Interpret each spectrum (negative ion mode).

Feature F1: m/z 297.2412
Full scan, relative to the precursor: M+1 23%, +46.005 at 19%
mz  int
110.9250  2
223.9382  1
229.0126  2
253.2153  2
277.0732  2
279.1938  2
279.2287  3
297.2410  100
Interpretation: Tentative composition C18H33O3-. This scan alone may not settle the call. It comes off at 2.1 min. Energy setting: 25.

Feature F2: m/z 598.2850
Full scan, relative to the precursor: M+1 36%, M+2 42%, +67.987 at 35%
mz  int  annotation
102.9549  100  HNaO3P-
103.0025  11  C3H3O4-
126.9343  12  CHClO3P-
136.0467  11
230.2228  16
497.9339  13
Interpretation: Tentative composition C25H51ClNNaO9P-. This ion alone may not settle the call. (p = 0.85). It comes off at 2.1 min. Energy setting: 25.

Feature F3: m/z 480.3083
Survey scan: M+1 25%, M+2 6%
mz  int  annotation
224.0674  10  C7H15NO5P-
242.0780  2
255.2308  100  C16H31O2-
480.3061  33  precursor
Interpretation: C23H47NO7P-; most likely C23H48NO7P as [M-H]-. No structure assigned. Class: Glycerophospholipids. (p = 0.99). It comes off at 2.1 min. Energy setting: 25.
Candidates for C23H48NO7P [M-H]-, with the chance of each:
  30% CCCCCCCCCCCCCCCC(=O)OCC(O)COP(=O)(O)OCCN(C)C
  70% other

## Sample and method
Organism or sample type: Mus musculus
MS platform: Thermo Q Exactive Plus Orbitrap
Material: liver
Time: 16 weeks
Method: negative mode, reversed phase C18
Treatment: high-fat diet
Genotype: LBP overexpression knock-in (LBP KI/KI)
Run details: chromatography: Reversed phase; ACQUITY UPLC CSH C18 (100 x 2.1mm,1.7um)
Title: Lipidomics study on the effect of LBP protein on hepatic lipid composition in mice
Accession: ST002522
